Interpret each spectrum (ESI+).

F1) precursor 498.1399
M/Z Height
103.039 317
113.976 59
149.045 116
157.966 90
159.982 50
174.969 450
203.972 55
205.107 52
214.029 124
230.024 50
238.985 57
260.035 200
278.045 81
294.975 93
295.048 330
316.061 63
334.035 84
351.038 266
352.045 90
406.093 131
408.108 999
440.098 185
Fragments with one fitting formula: 149.045 C5H9O5+, 103.039 C4H7O3+. tR 182 s.

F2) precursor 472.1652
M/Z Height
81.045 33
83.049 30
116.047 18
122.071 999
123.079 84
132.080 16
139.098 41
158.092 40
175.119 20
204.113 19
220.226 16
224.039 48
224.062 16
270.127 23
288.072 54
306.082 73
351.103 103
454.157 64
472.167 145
Formula candidates: C21H24FN7O3P+ (97% of fragment height); C22H26N5O5S+ (91% of fragment height). The first would be C21H23FN7O3P as [M+H]+. Under C21H24FN7O3P+: main product ions: 351.103 C15H17FN4O3P+, 122.071 C6H8N3+. tR 181 s.

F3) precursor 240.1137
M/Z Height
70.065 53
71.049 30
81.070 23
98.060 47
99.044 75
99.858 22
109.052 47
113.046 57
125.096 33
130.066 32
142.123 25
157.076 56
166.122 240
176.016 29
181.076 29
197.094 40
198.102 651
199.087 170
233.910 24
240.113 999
Tentative composition C14H14N3O+. A better scan would help confirm this. (p = 0.73). tR 181 s.
Fragment ions: 240.113 = C14H14N3O+ (precursor) | 199.087 = C12H11N2O+ (loss of C2H3N) | 198.102 = C12H12N3+ (loss of C2H2O) | 181.076 = C12H9N2+ (loss of C2H5NO) | 157.076 = C10H9N2+ (loss of C4H5NO) | 130.066 = C9H8N+ | 98.060 = C5H8NO+ | 71.049 = C4H7O+ | 70.065 = C4H8N+

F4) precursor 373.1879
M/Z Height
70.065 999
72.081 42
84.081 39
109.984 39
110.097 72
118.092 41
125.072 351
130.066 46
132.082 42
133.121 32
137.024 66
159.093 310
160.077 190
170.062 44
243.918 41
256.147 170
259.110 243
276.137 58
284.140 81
Tentatively CC(NC(=O)C(Cc1c[nH]c2ccccc12)NC(=O)C1CCCN1)C(=O)O or a related isomer (C19H24N4O4, [M+H]+). (p = 0.57). tR 191 s.
Structure candidates for C19H24N4O4 [M+H]+, most likely first: CC(NC(=O)C(Cc1c[nH]c2ccccc12)NC(=O)C1CCCN1)C(=O)O (57%) | none of these (43%)
Fragment ions: 259.110 = C17H13N3+• | 256.147 = C17H20O2+• | 137.024 = C7H5O3+ | 132.082 = C9H10N+ | 130.066 = C9H8N+ | 125.072 = C6H9N2O+ | 110.097 = C7H12N+ | 72.081 = C4H10N+ | 70.065 = C4H8N+

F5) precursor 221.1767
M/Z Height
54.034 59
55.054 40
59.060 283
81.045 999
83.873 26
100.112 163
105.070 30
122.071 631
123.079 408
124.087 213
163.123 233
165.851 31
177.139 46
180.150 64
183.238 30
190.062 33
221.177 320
Formula candidates: C12H21N4+ (84% of fragment height). The first would be C12H20N4 as [M+H]+. Under C12H21N4+: fragment formulas: 180.150 C10H18N3+, 177.139 C11H17N2+, 163.123 C10H15N2+, 124.087 C6H10N3+, 122.071 C6H8N3+, 100.112 C6H14N+, 81.045 C4H5N2+, 59.060 C2H7N2+, 54.034 C3H4N+. tR 186 s.

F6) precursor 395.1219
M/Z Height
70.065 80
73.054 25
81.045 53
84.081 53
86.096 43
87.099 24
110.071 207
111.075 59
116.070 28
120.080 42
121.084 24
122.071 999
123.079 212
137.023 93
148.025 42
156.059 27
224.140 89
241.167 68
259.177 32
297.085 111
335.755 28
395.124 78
Fragments with one fitting formula: 122.071 C6H8N3+, 110.071 C5H8N3+, 84.081 C5H10N+, 81.045 C4H5N2+, 70.065 C4H8N+. Commonly read as 110.071 (histidine immonium), though other structures fit. Formula candidates: C17H23N4O3S2+ (90% of fragment height). tR 186 s.

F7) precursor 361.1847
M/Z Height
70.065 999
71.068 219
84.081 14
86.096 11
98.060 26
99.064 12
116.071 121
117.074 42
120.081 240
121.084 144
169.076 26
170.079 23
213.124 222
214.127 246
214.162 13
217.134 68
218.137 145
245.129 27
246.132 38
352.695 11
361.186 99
Fragments with one fitting formula: 120.081 C8H10N+, 116.071 C5H10NO2+, 70.065 C4H8N+. Commonly read as 120.081 (phenylalanine immonium), 70.065 (proline immonium), though other structures fit. tR 188 s.

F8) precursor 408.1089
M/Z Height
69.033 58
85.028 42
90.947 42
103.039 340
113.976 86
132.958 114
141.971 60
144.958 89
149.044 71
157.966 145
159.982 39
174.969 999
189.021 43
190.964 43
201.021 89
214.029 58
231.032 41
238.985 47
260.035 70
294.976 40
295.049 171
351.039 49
Probably not a sample metabolite as such: iron adduct ion, FeC15H28O9+. (p = 0.78). tR 182 s.

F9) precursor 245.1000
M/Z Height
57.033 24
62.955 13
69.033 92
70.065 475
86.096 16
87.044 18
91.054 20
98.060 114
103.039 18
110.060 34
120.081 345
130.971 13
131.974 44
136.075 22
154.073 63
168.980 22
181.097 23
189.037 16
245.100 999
Fragments with one fitting formula: 120.081 C8H10N+, 70.065 C4H8N+, 69.033 C4H5O+. Commonly read as 120.081 (phenylalanine immonium), 70.065 (proline immonium), though other structures fit. tR 182 s.

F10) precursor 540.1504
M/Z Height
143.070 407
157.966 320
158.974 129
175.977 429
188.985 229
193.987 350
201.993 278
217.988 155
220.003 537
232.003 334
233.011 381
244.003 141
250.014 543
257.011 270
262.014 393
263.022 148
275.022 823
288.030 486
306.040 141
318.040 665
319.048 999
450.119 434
Fragments with one fitting formula: 143.070 C7H11O3+. Formula candidates: C19H30N3O13S+ (100% of fragment height); C22H31NNaO11S+ (100% of fragment height). tR 183 s.

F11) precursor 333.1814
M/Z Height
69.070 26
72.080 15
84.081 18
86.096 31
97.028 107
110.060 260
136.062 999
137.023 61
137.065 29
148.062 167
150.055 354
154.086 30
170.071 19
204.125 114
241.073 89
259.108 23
Tentative composition C18H25N2O4+. This ion alone may not settle the call. tR 189 s.

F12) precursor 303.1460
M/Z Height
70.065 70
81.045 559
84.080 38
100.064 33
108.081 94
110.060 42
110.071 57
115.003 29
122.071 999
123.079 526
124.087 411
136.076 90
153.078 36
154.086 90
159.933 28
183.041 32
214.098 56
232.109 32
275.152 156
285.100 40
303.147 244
Tentative composition C15H19N4O3+. (p = 0.69). tR 190 s.
Fragment ions: 303.147 = C15H19N4O3+ (precursor) | 214.098 = C12H12N3O+ (loss of C3H7NO2) | 154.086 = C8H12NO2+ | 136.076 = C8H10NO+ | 124.087 = C6H10N3+ | 123.079 = C6H9N3+• | 122.071 = C6H8N3+ | 110.071 = C5H8N3+ | 110.060 = C6H8NO+ | 108.081 = C7H10N+ | 81.045 = C4H5N2+ | 70.065 = C4H8N+

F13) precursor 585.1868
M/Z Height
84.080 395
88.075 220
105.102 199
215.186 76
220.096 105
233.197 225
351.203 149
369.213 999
Fragments with one fitting formula: 105.102 C4H13N2O+, 88.075 C4H10NO+, 84.080 C5H10N+. Commonly read as 84.080 (lysine or pipecolate immonium), though other structures fit. tR 187 s.

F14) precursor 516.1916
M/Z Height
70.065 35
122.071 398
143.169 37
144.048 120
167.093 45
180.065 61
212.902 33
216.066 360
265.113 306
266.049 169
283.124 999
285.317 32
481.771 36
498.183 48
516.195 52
Fragments with one fitting formula: 122.071 C6H8N3+. Formula candidates: C24H30N5O6S+ (81% of fragment height). tR 189 s.

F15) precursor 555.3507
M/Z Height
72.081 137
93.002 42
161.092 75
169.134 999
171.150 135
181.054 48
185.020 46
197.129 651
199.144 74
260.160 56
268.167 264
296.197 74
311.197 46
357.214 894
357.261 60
Tentative composition C26H47N6O7+. This ion alone may not settle the call. (p = 0.66). tR 187 s.
Fragment ions: 357.261 = C16H33N6O3+ | 311.197 = C16H27N2O4+ | 296.197 = C15H26N3O3+ | 260.160 = C11H22N3O4+ | 199.144 = C10H19N2O2+ | 197.129 = C10H17N2O2+ | 185.020 = C6H5N2O5+ | 171.150 = C9H19N2O+ | 169.134 = C9H17N2O+ | 161.092 = C6H13N2O3+ | 72.081 = C4H10N+

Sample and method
Source: Burkholderia
Instrument: Orbitrap ID-X
Method: Orbitrap ID-X LC-MS/MS
Extract: butanol
Medium: M9
Project: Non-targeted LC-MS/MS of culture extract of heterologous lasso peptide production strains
